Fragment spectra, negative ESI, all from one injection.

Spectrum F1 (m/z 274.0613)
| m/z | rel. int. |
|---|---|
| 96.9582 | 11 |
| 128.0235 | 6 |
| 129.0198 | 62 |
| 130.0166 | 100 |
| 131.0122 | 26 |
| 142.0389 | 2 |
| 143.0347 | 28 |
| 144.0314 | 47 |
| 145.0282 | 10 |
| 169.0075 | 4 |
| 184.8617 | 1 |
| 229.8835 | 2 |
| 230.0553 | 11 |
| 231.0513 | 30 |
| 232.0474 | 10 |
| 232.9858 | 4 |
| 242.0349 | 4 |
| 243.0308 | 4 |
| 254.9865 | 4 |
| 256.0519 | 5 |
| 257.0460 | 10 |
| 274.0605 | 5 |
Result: No formula scored well. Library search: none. It comes off at 983 s. CE 30.

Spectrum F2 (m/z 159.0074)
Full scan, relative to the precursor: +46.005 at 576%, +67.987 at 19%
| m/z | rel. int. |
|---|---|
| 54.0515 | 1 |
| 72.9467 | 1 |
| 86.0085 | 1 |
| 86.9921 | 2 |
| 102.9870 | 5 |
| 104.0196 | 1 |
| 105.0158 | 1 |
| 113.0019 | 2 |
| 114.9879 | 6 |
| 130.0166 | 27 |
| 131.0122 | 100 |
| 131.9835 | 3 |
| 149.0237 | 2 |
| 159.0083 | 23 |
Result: C9H3O3-; most likely C9H4O3 as [M-H]-. No structure assigned. It comes off at 992 s. CE 30.

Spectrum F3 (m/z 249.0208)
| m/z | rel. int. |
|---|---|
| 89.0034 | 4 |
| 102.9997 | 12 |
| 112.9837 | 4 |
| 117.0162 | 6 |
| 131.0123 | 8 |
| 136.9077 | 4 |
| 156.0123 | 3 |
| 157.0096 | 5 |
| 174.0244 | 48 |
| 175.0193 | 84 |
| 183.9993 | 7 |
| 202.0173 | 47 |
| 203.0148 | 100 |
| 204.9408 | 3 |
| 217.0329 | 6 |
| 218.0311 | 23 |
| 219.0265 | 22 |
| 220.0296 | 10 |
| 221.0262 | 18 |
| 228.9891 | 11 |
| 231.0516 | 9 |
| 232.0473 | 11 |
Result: Losses from the precursor: CH2O2 to 203.0148, C2H2O3 to 175.0193. No formula scored well. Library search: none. It comes off at 976 s. CE 30.

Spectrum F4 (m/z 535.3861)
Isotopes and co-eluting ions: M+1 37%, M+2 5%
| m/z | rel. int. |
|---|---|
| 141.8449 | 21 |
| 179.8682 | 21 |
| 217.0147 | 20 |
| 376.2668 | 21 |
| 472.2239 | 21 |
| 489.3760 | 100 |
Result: Losses from the precursor: CH2O2 to 489.3760. Formula candidates: C29H51N4O5- (58% of fragment height). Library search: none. It comes off at 976 s. CE 30.

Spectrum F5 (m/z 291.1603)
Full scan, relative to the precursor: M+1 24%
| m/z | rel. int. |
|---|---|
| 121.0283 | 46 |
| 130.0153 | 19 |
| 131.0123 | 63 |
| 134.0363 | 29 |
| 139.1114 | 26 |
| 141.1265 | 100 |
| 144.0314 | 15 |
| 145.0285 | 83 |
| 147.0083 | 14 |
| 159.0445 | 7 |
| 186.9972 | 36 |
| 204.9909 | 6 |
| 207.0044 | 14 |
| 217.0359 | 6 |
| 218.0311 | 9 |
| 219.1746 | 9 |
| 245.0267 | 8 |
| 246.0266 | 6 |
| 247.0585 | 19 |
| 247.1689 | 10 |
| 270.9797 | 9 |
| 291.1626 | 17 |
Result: Tentatively monoisononyl phthalate, CC(C)CCCCCCOC(=O)c1ccccc1C(=O)O or a related isomer (C17H24O4, [M-H]-). It comes off at 962 s. CE 30.
Assigned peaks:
121.0283 C7H5O2- loss of C10H18O2
134.0363 C8H6O2-•
139.1114 C9H15O- loss of C8H8O3
141.1265 C9H17O- loss of C8H6O3
145.0285 C9H5O2- loss of C8H18O2
159.0445 C10H7O2- loss of C7H16O2
219.1746 C15H23O- loss of C2O3
247.1689 C16H23O2- loss of CO2
Possible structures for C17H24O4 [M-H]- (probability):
monoisononyl phthalate, CC(C)CCCCCCOC(=O)c1ccccc1C(=O)O 0.23
2-nonoxycarbonylbenzoic acid, CCCCCCCCCOC(=O)c1ccccc1C(=O)O 0.17
none of these 0.60

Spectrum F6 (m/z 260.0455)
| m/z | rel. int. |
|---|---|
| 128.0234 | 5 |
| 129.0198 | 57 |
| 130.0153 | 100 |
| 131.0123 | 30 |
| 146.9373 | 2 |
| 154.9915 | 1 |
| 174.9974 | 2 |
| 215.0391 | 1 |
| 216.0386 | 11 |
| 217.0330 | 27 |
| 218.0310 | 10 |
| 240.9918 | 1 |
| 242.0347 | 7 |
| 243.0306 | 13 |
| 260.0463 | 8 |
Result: No formula scored well. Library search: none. It comes off at 970 s. CE 30.

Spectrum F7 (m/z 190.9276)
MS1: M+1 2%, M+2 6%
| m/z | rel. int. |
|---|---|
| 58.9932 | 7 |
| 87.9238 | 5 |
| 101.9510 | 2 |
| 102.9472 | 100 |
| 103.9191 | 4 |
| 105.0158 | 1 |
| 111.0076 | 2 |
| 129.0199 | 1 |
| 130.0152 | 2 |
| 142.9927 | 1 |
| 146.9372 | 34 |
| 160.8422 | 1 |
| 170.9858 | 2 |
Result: Likely inorganic or metal-containing ion. It comes off at 989 s. CE 30.

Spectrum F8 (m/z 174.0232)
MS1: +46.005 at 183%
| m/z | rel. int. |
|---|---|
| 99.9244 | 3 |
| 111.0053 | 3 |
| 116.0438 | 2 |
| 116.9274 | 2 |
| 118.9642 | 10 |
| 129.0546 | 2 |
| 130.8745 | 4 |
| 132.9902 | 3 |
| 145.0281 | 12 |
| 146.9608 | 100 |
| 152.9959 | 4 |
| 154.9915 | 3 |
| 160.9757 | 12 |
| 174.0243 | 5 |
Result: Likely inorganic or metal-containing ion. It comes off at 982 s. CE 30.

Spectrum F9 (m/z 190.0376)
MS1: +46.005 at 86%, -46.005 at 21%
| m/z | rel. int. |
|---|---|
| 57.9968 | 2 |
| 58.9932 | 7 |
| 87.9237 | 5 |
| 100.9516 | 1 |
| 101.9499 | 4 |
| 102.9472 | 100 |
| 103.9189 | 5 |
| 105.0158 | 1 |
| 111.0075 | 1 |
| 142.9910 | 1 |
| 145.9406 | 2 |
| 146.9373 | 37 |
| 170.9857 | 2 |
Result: Likely inorganic or metal-containing ion. It comes off at 990 s. CE 30.

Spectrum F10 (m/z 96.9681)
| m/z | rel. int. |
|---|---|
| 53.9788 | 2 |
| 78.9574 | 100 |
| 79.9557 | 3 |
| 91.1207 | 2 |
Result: Likely inorganic or metal-containing ion. It comes off at 966 s. CE 30.

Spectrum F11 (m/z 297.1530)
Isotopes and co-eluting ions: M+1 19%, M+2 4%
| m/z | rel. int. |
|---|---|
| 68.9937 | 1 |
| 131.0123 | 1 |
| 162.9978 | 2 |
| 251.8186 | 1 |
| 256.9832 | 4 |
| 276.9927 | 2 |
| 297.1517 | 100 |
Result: Best ion formula, uncertain: C16H25O3S-. A better scan would help confirm this. It comes off at 966 s. CE 30.

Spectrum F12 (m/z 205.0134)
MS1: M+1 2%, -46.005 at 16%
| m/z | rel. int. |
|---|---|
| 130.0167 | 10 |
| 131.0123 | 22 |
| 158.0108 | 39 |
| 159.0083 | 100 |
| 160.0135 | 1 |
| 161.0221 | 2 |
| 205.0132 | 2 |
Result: Best ion formula, uncertain: C10H5O5-. Another ion of the same compound would help confirm this. It comes off at 981 s. CE 30.

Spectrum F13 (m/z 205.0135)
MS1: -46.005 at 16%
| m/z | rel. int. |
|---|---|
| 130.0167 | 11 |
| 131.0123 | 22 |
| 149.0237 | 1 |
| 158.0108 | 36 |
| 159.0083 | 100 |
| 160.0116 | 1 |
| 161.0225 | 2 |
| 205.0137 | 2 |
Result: Best ion formula, uncertain: C10H5O5-. Another ion of the same compound would help confirm this. It comes off at 1001 s. CE 30.

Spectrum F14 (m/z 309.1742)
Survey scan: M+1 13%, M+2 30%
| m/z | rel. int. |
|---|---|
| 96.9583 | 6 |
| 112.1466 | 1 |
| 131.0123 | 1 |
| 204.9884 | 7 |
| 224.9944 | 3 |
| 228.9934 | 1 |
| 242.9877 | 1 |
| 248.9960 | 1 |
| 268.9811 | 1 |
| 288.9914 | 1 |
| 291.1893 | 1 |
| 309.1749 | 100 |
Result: Reads as magnesium adduct ion (MgC16H29O2S-). It comes off at 993 s. CE 30.

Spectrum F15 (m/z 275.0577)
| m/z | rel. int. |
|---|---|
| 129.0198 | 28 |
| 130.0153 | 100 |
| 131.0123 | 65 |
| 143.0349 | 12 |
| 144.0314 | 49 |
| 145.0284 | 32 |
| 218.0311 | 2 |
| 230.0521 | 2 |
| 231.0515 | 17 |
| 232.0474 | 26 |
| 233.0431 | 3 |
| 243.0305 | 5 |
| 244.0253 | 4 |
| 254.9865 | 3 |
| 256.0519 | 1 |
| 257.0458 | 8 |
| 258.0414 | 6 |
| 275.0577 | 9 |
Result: Reads as nickel adduct ion (NiC12H15N3O-). It comes off at 977 s. CE 30.

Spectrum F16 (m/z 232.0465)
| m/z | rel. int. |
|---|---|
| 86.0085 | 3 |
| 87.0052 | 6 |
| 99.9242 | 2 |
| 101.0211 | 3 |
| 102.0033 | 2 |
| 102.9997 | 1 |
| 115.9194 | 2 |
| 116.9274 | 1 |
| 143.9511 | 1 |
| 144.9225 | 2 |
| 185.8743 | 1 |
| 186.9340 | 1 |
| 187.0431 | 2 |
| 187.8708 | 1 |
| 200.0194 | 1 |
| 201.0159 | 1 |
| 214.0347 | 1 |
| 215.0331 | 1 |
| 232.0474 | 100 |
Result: Losses from the precursor: H2O to 214.0347, CH4O to 200.0194. No formula scored well. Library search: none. It comes off at 979 s. CE 30.

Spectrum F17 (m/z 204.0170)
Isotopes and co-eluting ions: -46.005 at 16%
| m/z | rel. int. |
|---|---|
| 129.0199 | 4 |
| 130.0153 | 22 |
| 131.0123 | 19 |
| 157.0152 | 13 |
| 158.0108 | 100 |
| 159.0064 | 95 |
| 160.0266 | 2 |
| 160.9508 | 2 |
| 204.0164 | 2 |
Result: Losses from the precursor: CH2O2 to 158.0108, C2H2O3 to 130.0153. No formula scored well. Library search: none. It comes off at 984 s. CE 30.

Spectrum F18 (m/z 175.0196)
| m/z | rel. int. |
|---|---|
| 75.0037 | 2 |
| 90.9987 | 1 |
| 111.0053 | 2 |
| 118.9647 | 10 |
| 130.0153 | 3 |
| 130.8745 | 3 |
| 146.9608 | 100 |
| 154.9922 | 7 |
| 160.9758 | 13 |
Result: Likely inorganic or metal-containing ion. It comes off at 993 s. CE 30.

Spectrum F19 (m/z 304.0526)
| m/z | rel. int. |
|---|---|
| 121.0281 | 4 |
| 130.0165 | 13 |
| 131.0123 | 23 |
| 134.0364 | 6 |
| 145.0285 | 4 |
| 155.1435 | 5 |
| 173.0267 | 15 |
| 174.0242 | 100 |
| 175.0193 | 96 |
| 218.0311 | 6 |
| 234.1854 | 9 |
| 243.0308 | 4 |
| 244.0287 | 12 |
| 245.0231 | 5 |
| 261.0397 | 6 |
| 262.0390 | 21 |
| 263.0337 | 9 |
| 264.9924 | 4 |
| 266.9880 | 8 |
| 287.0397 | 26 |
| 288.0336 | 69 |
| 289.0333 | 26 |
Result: Losses from the precursor: C2H2O to 262.0390, C2H4O2 to 244.0287. No formula scored well. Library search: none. It comes off at 987 s. CE 30.

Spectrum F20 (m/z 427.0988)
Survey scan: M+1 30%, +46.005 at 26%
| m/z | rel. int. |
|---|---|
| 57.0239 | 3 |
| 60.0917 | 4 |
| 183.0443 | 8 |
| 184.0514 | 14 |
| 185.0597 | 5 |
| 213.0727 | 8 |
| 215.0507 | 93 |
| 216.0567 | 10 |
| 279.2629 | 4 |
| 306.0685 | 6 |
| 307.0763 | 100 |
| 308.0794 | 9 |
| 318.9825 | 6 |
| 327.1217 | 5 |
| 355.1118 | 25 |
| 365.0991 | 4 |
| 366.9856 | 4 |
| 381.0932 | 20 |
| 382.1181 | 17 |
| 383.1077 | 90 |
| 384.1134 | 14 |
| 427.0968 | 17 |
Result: Best ion formula, uncertain: C26H16FO5-. It comes off at 975 s. CE 30.

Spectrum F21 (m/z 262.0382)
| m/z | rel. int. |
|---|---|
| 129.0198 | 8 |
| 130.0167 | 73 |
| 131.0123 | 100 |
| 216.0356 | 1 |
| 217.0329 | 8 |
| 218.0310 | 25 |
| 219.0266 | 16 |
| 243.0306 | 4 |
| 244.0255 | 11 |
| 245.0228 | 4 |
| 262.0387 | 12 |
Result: Likely metal adduct ion. It comes off at 998 s. CE 30.

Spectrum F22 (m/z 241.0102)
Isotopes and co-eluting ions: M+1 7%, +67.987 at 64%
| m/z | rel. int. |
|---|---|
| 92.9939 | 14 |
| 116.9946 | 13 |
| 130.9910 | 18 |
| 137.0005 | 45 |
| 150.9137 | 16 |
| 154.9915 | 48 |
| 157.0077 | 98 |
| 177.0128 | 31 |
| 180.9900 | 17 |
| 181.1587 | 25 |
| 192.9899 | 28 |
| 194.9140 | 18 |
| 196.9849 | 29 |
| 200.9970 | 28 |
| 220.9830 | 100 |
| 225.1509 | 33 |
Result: Best ion formula, uncertain: C6H4F7O2-. It comes off at 998 s. CE 30.

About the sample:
Species: Homo sapiens
Instrument: Agilent 6545 QTOF
Extract: 80% methanol
Genotype: control (empty vector)
Material: breast cancer cells
Strain: MDA-MB-231
Sample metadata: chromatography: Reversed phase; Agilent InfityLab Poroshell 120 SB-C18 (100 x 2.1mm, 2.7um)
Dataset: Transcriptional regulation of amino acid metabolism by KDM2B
